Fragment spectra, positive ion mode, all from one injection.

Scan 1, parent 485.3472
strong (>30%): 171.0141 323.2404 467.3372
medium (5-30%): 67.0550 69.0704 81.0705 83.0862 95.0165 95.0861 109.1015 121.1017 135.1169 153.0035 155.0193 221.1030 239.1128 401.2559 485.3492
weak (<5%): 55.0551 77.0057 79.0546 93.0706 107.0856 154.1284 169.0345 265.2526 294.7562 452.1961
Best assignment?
Losses from the precursor: H2O to 467.3372. Fragments with one fitting formula: 135.1169 C10H15+, 121.1017 C9H13+, 109.1015 C8H13+, 95.0861 C7H11+, 83.0862 C6H11+, 81.0705 C6H9+, 69.0704 C5H9+, 67.0550 C5H7+. No confident formula. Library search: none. RT = 8.1 min

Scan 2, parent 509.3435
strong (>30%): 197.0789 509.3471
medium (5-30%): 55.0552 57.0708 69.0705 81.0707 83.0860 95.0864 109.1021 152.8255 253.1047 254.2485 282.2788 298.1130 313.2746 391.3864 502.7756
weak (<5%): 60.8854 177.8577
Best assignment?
Fragments with one fitting formula: 109.1021 C8H13+, 95.0864 C7H11+, 83.0860 C6H11+, 81.0707 C6H9+, 69.0705 C5H9+. No confident formula. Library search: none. RT = 8.2 min

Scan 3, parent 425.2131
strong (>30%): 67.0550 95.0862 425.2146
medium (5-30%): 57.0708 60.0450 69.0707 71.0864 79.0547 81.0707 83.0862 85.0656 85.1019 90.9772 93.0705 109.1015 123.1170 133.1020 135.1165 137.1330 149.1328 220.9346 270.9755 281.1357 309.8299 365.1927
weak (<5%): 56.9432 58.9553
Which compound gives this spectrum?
Ion C20H34NaO8+, likely [M+Na]+ of C20H34O8; structure open. (p = 0.80). RT = 8.3 min.
Assigned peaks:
  425.2146 C20H34NaO8+ (precursor)
  149.1328 C11H17+
  137.1330 C10H17+
  135.1165 C10H15+
  133.1020 C10H13+
  123.1170 C9H15+
  109.1015 C8H13+
  95.0862 C7H11+
  93.0705 C7H9+
  85.1019 C6H13+
  85.0656 C5H9O+
  83.0862 C6H11+
  81.0707 C6H9+
  79.0547 C6H7+
  71.0864 C5H11+
  69.0707 C5H9+
  67.0550 C5H7+
  57.0708 C4H9+

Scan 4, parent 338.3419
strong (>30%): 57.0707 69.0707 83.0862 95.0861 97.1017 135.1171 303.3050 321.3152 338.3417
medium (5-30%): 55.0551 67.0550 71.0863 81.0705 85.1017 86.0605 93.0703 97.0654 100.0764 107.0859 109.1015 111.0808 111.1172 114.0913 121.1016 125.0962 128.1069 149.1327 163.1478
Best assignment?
Ion C22H44NO+, likely [M+H]+ of C22H43NO; structure open. Class: Fatty Acyls. (p = 0.95). RT = 8.3 min.
Assigned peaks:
  338.3417 C22H44NO+ (precursor)
  303.3050 C22H39+
  163.1478 C12H19+
  149.1327 C11H17+
  135.1171 C10H15+
  128.1069 C7H14NO+
  125.0962 C8H13O+
  121.1016 C9H13+
  114.0913 C6H12NO+
  111.1172 C8H15+
  111.0808 C7H11O+
  109.1015 C8H13+
  107.0859 C8H11+
  100.0764 C5H10NO+
  97.1017 C7H13+
  97.0654 C6H9O+
  95.0861 C7H11+
  93.0703 C7H9+
  86.0605 C4H8NO+
  85.1017 C6H13+
  83.0862 C6H11+
  81.0705 C6H9+
  71.0863 C5H11+
  69.0707 C5H9+
  67.0550 C5H7+
  57.0707 C4H9+
  55.0551 C4H7+

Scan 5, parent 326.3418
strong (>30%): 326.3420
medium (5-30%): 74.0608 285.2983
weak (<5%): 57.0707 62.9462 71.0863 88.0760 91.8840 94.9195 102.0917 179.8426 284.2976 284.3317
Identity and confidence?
Best ion formula, uncertain: C21H44NO+. This spectrum alone may not be enough to confirm it. RT = 8.3 min

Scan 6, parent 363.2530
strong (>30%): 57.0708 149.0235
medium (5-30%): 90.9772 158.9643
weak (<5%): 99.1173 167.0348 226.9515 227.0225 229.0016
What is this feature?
[M+H]+ of C22H34O4; a weak lead is Diheptyl phthalate, CCCCCCCOC(=O)c1ccccc1C(=O)OCCCCCCC or something close to it. (p = 0.64). RT = 8.4 min.
Chance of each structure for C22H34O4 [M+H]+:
  Diisoheptyl phthalate, CC(C)CCCCOC(=O)c1ccccc1C(=O)OCCCCC(C)C: 30%
  Diheptyl phthalate, CCCCCCCOC(=O)c1ccccc1C(=O)OCCCCCCC: 13%
  bis(4,4-dimethylpentyl) benzene-1,2-dicarboxylate, CC(C)(C)CCCOC(=O)c1ccccc1C(=O)OCCCC(C)(C)C: 8%
  bis(2-ethylpentyl) benzene-1,2-dicarboxylate, CCCC(CC)COC(=O)c1ccccc1C(=O)OCC(CC)CCC: 5%
  bis(4-methylhexyl) benzene-1,2-dicarboxylate, CCC(C)CCCOC(=O)c1ccccc1C(=O)OCCCC(C)CC: 5%
  not listed: 39%
Assigned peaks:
  149.0235 C8H5O3+
  57.0708 C4H9+

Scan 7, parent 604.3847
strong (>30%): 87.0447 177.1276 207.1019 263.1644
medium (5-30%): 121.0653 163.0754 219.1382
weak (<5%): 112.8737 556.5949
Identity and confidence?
[M+NH4]+ of C34H50O8, probably Cc1cc(CCC(=O)OCCOCCOCCOC(=O)CCc2cc(C)c(O)c(C(C)(C)C)c2)cc(C(C)(C)C)c1O. (p = 0.85). RT = 8.4 min.
Chance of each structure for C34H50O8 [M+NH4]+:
  Cc1cc(CCC(=O)OCCOCCOCCOC(=O)CCc2cc(C)c(O)c(C(C)(C)C)c2)cc(C(C)(C)C)c1O: 85%
  not listed: 15%
Assigned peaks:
  263.1644 C16H23O3+ (piece *CCOC(=O)CCc1cc(C)c(O)c(C(C)(C)C)c1)
  219.1382 C14H19O2+ (piece *C(=O)CCc1cc(C)c(O)c(C(C)(C)C)c1)
  207.1019 C12H15O3+
  177.1276 C12H17O+ (piece *Cc1cc(C)c(O)c(C(C)(C)C)c1)
  163.0754 C10H11O2+
  121.0653 C8H9O+
  87.0447 C4H7O2+

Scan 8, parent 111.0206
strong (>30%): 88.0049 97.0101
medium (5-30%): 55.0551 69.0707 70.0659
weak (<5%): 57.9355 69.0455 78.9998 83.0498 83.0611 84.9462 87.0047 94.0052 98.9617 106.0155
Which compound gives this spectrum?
No confident formula. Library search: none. RT = 8.4 min

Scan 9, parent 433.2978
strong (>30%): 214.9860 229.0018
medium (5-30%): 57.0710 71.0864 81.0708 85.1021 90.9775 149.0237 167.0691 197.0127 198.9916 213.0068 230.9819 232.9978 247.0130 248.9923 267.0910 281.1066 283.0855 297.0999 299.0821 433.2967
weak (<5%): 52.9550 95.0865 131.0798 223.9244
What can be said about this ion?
Fragments with one fitting formula: 85.1021 C6H13+, 71.0864 C5H11+. No confident formula. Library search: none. RT = 8.4 min

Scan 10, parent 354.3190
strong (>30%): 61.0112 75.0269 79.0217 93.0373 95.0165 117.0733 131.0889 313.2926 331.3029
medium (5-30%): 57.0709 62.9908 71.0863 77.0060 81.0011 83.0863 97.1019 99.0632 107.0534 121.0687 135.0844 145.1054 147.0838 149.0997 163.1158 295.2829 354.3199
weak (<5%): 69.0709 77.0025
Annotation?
Fragments with one fitting formula: 97.1019 C7H13+, 83.0863 C6H11+, 71.0863 C5H11+. No confident formula. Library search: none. RT = 8.5 min

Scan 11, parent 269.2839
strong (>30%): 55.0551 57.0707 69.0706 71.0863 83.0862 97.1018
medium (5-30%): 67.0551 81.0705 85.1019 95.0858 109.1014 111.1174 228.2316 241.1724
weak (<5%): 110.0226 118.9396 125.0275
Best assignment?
A weak lead: FOH 18:1, C18H36O, [M+H]+. (p = 0.58). RT = 8.5 min.
Assigned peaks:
  111.1174 C8H15+
  109.1014 C8H13+
  97.1018 C7H13+
  95.0858 C7H11+
  85.1019 C6H13+
  83.0862 C6H11+
  81.0705 C6H9+
  71.0863 C5H11+
  69.0706 C5H9+
  67.0551 C5H7+
  57.0707 C4H9+
  55.0551 C4H7+

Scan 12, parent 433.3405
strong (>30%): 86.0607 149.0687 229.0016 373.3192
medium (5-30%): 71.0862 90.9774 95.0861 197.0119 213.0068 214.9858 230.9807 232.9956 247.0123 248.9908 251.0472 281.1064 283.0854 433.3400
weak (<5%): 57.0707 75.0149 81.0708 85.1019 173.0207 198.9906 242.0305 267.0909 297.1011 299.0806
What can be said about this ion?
Fragments with one fitting formula: 95.0861 C7H11+, 86.0607 C4H8NO+, 71.0862 C5H11+. No confident formula. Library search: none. RT = 8.6 min

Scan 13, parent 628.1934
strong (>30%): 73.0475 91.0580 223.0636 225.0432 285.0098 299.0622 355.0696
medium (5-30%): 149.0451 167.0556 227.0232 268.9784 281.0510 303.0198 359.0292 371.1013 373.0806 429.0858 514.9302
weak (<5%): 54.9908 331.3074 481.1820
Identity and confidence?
Reads as siloxane background ion. (p = 0.95). RT = 8.7 min

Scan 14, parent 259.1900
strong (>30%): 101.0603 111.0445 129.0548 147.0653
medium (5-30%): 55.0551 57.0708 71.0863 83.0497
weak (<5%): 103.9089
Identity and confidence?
Likely Mono(2-ethylhexyl) adipate, CCCCC(CC)COC(=O)CCCCC(=O)O or a close isomer (C14H26O4, [M+H]+). (p = 0.83). RT = 8.9 min.
Chance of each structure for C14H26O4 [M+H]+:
  Mono(2-ethylhexyl) adipate, CCCCC(CC)COC(=O)CCCCC(=O)O: 40%
  Diisobutyl adipate, CC(C)COC(=O)CCCCC(=O)OCC(C)C: 4%
  not listed: 56%
Assigned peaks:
  147.0653 C6H11O4+
  129.0548 C6H9O3+
  111.0445 C6H7O2+
  101.0603 C5H9O2+
  83.0497 C5H7O+
  71.0863 C5H11+
  57.0708 C4H9+
  55.0551 C4H7+

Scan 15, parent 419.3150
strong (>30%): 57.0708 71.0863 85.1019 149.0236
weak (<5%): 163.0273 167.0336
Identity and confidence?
Candidate ion formulas, none certain: C26H43O4+ (score 0.57, explains 71%). Top candidate: [M+H]+ of C26H42O4. If C26H43O4+: main product ions: 149.0236 C8H5O3+, 85.1019 C6H13+, 71.0863 C5H11+, 57.0708 C4H9+. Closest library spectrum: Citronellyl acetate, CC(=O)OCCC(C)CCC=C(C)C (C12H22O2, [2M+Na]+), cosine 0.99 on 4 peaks; too weak to name it. RT = 9.1 min

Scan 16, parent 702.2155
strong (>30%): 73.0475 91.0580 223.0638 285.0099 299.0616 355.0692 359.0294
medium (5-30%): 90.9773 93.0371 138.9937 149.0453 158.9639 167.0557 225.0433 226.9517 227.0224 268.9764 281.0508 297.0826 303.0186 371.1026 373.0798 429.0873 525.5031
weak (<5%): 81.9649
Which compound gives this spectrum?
Reads as siloxane background ion. (p = 0.95). RT = 9.2 min

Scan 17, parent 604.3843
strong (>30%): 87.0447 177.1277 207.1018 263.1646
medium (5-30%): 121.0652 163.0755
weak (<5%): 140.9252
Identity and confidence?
[M+NH4]+ of C34H50O8, probably Cc1cc(CCC(=O)OCCOCCOCCOC(=O)CCc2cc(C)c(O)c(C(C)(C)C)c2)cc(C(C)(C)C)c1O. Class: Benzene and substituted derivatives. (p = 0.85). RT = 9.2 min.
Chance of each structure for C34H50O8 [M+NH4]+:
  Cc1cc(CCC(=O)OCCOCCOCCOC(=O)CCc2cc(C)c(O)c(C(C)(C)C)c2)cc(C(C)(C)C)c1O: 85%
  not listed: 15%
Assigned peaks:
  263.1646 C16H23O3+ (piece *CCOC(=O)CCc1cc(C)c(O)c(C(C)(C)C)c1)
  207.1018 C12H15O3+
  177.1277 C12H17O+ (piece *Cc1cc(C)c(O)c(C(C)(C)C)c1)
  163.0755 C10H11O2+
  121.0652 C8H9O+
  87.0447 C4H7O2+

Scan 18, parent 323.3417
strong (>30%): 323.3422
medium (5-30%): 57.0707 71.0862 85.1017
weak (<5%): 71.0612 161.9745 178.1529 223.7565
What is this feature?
Ion C21H43N2+, likely [M+H]+ of C21H42N2; structure open. (p = 0.87). RT = 9.4 min.
Chance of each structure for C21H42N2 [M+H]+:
  3-(octadecylamino)propanenitrile, CCCCCCCCCCCCCCCCCCNCCC#N: 25%
  not listed: 75%
Assigned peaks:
  323.3422 C21H43N2+ (precursor)
  85.1017 C6H13+
  71.0862 C5H11+
  71.0612 C3H7N2+
  57.0707 C4H9+

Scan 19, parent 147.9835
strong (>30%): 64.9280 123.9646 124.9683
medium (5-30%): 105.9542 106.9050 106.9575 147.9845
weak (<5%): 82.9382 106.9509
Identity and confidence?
Reads as inorganic or metal-containing ion. (p = 0.80). RT = 10.0 min

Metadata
Acquired on: Q Exactive
Dose: 10 ug/ml
Study: samples run for paper
Repository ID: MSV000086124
